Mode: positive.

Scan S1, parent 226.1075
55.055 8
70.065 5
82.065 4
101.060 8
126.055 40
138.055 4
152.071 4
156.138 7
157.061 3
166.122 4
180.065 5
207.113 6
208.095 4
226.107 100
Ion C11H16NO4+, likely [M+H]+ of C11H15NO4; structure open. This scan alone may not settle the call. (p = 0.88). Elutes at 0.6 min.
Assigned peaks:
226.107 C11H16NO4+ precursor
180.065 C9H10NO3+ (loss of C2H6O)
152.071 C8H10NO2+ (loss of C3H6O2)
138.055 C7H8NO2+ (loss of C4H8O2)
126.055 C6H8NO2+ (loss of C5H8O2)
101.060 C5H9O2+ (loss of C6H7NO2)
82.065 C5H8N+ (loss of C6H8O4)
70.065 C4H8N+ (loss of C7H8O4)
55.055 C4H7+ (loss of C7H9NO4)
Candidates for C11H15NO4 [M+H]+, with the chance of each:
5-(3-hydroxy-2-methyl-4-oxo-1-pyridinyl)pentanoic acid, Cc1c(O)c(=O)ccn1CCCCC(=O)O (0.04)
Cc1cc(O)cc(=O)n1CCCCC(=O)O (in silico) (0.04)
4-(3,4-dimethyl-2,5-dioxopyrrol-1-yl)pentanoic acid, CC1=C(C)C(=O)N(C(C)CCC(=O)O)C1=O (0.03)
something else (0.89)

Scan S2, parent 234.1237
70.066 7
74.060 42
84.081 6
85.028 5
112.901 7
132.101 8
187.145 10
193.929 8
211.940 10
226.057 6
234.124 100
Ion C12H16N3O2+, likely [M+H]+ of C12H15N3O2; structure open. This scan alone may not settle the call. (p = 0.75). Elutes at 0.6 min.
Assigned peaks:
234.124 C12H16N3O2+ precursor
85.028 C4H5O2+ (loss of C8H11N3)
84.081 C5H10N+ (loss of C7H6N2O2)
74.060 C3H8NO+ (loss of C9H8N2O)
70.066 C4H8N+ (loss of C8H8N2O2)

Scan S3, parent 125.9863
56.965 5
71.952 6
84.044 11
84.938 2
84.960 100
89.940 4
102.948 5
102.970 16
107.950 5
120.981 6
Likely calcium adduct ion: CaC3H4NO2+. (p = 0.65). Elutes at 0.6 min.

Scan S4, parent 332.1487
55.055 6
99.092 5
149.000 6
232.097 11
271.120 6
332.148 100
Tentative composition C18H22NO5+. This scan alone may not settle the call. (p = 0.80). Elutes at 0.6 min.
Assigned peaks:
332.148 C18H22NO5+ precursor
271.120 C16H17NO3+•
232.097 C13H14NO3+ (loss of C5H8O2)
55.055 C4H7+
Candidates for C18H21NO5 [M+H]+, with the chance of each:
Undulatine, COc1c2c(cc3c1OCO3)C13CCN(C2)C1CC(OC)C1OC13 (0.24)
something else (0.76)

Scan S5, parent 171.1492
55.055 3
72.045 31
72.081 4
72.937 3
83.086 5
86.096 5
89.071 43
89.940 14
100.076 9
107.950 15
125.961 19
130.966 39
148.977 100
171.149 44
Tentative composition C9H19N2O+. Much of the strong signal is not assigned to this ion. Elutes at 0.6 min.

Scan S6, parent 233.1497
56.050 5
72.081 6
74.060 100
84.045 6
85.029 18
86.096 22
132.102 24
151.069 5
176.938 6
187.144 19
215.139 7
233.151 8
Ion C10H21N2O4+, likely [M+H]+ of C10H20N2O4; structure open. Class: Carboxylic acids and derivatives. (p = 0.97). Elutes at 0.6 min.
Assigned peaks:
233.151 C10H21N2O4+ precursor
215.139 C10H19N2O3+ (loss of H2O)
187.144 C9H19N2O2+ (loss of CH2O2)
132.102 C6H14NO2+ (loss of C4H7NO2)
86.096 C5H12N+ (loss of C5H9NO4)
85.029 C4H5O2+ (loss of C6H16N2O2)
84.045 C4H6NO+ (loss of C6H15NO3)
74.060 C3H8NO+ (loss of C7H13NO3)
72.081 C4H10N+ (loss of C6H11NO4)
56.050 C3H6N+ (loss of C7H15NO4)
Candidates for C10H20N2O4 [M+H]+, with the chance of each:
Threonylleucine, CC(C)CC(NC(=O)C(N)C(C)O)C(=O)O (0.30)
Thr-Ile, CCC(C)C(NC(=O)C(N)C(C)O)C(=O)O (0.10)
something else (0.60)

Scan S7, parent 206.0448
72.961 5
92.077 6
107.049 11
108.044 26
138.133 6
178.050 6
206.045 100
Tentative composition C10H8NO4+. (p = 0.51). Elutes at 0.6 min.
Assigned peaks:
206.045 C10H8NO4+ precursor
178.050 C9H8NO3+ (loss of CO)
108.044 C6H6NO+ (loss of C4H2O3)
107.049 C7H7O+ (loss of C3HNO3)

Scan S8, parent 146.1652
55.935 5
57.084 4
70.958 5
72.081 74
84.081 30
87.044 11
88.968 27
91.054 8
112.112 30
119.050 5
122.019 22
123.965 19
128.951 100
Ion formula C7H20N3+; adduct and structure open. Much of the strong signal is not assigned to this ion. Elutes at 0.6 min.

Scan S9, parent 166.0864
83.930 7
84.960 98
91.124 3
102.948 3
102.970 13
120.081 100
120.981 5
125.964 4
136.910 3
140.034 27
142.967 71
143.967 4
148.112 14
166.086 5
Likely Phenylalanine, NC(Cc1ccccc1)C(=O)O (C9H11NO2, [M+H]+). Much of the strong signal is not assigned to this ion. Elutes at 0.6 min.

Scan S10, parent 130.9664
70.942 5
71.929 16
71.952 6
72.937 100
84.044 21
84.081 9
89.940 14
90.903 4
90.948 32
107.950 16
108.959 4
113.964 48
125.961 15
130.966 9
Likely inorganic or metal-containing ion. (p = 0.80). Elutes at 0.7 min.

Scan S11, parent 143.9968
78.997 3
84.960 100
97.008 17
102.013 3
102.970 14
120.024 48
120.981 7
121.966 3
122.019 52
Likely inorganic or metal-containing ion. This scan alone may not settle the call. (p = 0.78). Elutes at 0.8 min.

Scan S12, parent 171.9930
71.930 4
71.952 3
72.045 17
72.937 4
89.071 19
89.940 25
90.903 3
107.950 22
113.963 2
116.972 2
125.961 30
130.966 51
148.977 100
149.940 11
Likely inorganic or metal-containing ion. (p = 0.80). Elutes at 0.8 min.

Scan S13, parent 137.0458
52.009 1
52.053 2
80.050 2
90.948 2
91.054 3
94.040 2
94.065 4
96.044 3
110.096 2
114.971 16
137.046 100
Tentative composition C5H5N4O+. Elutes at 0.8 min.

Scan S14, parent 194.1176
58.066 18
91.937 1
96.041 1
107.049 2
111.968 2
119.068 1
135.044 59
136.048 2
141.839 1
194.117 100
[M]+ of C11H16NO2; best candidate, uncertain: (4-carboxyphenyl)methyl-trimethylazanium, C[N+](C)(C)Cc1ccc(C(=O)O)cc1. (p = 0.58). Elutes at 0.8 min.
Assigned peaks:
194.117 C11H16NO2+ precursor
135.044 C8H7O2+ (loss of C3H9N)
58.066 C3H8N+ (loss of C8H8O2)
Candidates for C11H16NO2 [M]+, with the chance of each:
(4-carboxyphenyl)methyl-trimethylazanium, C[N+](C)(C)Cc1ccc(C(=O)O)cc1 (0.58)
(3-carboxyphenyl)methyl-trimethylazanium, C[N+](C)(C)Cc1cccc(C(=O)O)c1 (0.06)
something else (0.36)

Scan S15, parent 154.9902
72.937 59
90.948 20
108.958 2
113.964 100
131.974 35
Likely inorganic or metal-containing ion. (p = 0.80). Elutes at 0.9 min.

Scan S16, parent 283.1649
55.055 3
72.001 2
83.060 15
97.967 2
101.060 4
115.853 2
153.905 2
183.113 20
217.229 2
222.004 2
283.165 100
Tentative composition C14H23N2O4+. (p = 0.62). Elutes at 1.0 min.
Assigned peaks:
283.165 C14H23N2O4+ precursor
183.113 C9H15N2O2+ (loss of C5H8O2)
101.060 C5H9O2+ (loss of C9H14N2O2)
83.060 C4H7N2+
55.055 C4H7+
Candidates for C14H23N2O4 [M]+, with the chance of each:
Cc1n(CCCCC(=O)O)cc[n+]1CCCCC(=O)O (in silico) (0.16)
something else (0.84)

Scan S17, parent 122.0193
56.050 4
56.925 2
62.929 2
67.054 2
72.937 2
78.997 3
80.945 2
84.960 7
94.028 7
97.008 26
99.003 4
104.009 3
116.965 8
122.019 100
Neutral losses: H2O to 104.009. Elutes at 1.0 min.

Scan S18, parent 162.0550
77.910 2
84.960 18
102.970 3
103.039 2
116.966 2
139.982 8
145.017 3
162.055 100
Ion formula C9H8NO2+; adduct and structure open. Elutes at 1.0 min.

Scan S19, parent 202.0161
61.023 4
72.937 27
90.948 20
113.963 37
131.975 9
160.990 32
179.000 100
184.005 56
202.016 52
Likely iron adduct ion: FeC6H12NO3+. (p = 0.88). Elutes at 1.1 min.

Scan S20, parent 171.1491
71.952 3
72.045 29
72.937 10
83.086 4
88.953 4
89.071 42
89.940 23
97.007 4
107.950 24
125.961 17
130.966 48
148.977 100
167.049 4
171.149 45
Tentative composition C9H19N2O+. Much of the strong signal is not assigned to this ion. Elutes at 1.1 min.

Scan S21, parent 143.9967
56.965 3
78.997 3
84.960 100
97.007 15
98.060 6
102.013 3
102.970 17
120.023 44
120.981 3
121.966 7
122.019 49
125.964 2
Likely inorganic or metal-containing ion. This scan alone may not settle the call. (p = 0.78). Elutes at 1.1 min.

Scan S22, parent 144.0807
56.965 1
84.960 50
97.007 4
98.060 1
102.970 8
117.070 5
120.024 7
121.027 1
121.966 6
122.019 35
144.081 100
Likely inorganic or metal-containing ion. This scan alone may not settle the call. (p = 0.78). Elutes at 1.1 min.

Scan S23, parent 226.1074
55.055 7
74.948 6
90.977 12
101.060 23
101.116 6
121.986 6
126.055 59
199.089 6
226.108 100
Tentative composition C11H16NO4+. (p = 0.63). Elutes at 1.2 min.
Assigned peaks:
226.108 C11H16NO4+ precursor
126.055 C6H8NO2+ (loss of C5H8O2)
101.060 C5H9O2+ (loss of C6H7NO2)
55.055 C4H7+ (loss of C7H9NO4)
Candidates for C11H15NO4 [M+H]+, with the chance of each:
5-(3-hydroxy-2-methyl-4-oxo-1-pyridinyl)pentanoic acid, Cc1c(O)c(=O)ccn1CCCCC(=O)O (0.35)
something else (0.65)

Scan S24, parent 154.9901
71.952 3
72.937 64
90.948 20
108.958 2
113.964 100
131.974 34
Likely inorganic or metal-containing ion. (p = 0.80). Elutes at 1.3 min.

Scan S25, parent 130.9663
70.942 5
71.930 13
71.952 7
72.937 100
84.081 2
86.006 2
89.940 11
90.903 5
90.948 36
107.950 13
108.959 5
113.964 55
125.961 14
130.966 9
Likely inorganic or metal-containing ion. (p = 0.80). Elutes at 1.3 min.

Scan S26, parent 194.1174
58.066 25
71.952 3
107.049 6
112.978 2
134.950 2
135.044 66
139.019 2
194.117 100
[M]+ of C11H16NO2; best candidate, uncertain: (4-carboxyphenyl)methyl-trimethylazanium, C[N+](C)(C)Cc1ccc(C(=O)O)cc1. (p = 0.58). Elutes at 1.3 min.
Assigned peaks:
194.117 C11H16NO2+ precursor
135.044 C8H7O2+ (loss of C3H9N)
107.049 C7H7O+ (loss of C4H9NO)
58.066 C3H8N+ (loss of C8H8O2)
Candidates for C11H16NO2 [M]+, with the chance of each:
(4-carboxyphenyl)methyl-trimethylazanium, C[N+](C)(C)Cc1ccc(C(=O)O)cc1 (0.58)
(3-carboxyphenyl)methyl-trimethylazanium, C[N+](C)(C)Cc1cccc(C(=O)O)c1 (0.06)
something else (0.36)

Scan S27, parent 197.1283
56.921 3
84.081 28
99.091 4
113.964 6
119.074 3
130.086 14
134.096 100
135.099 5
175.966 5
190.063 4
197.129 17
Likely alpha-Amino-1H-pyrrole-1-hexanoic acid, NC(CCCCn1cccc1)C(=O)O (C10H16N2O2, [M+H]+). Class: Carboxylic acids and derivatives. (p = 0.70). Elutes at 1.4 min.
Assigned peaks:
197.129 C10H17N2O2+ precursor
134.096 C9H12N+ (loss of CH5NO2)
130.086 C6H12NO2+ from *CCCCC(N)C(=O)O
84.081 C5H10N+ (loss of C5H7NO2)
Candidates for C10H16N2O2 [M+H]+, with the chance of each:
alpha-Amino-1H-pyrrole-1-hexanoic acid, NC(CCCCn1cccc1)C(=O)O (0.70)
something else (0.30)

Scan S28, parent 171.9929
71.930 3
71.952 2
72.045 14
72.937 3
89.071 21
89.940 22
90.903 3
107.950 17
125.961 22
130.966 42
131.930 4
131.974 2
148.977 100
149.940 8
Likely inorganic or metal-containing ion. (p = 0.80). Elutes at 1.4 min.

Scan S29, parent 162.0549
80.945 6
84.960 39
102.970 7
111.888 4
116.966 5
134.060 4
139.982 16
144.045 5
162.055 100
Likely magnesium adduct ion: MgC3H12N3OS+. (p = 0.56). Elutes at 1.4 min.

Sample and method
Source: Rattus
Acquired on: Q Exactive
Preparation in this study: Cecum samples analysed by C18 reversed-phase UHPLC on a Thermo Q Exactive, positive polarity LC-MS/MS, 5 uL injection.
Material: cecum
Method: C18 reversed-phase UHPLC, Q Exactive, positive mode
Project: SEED - Rat Cecum
Accession: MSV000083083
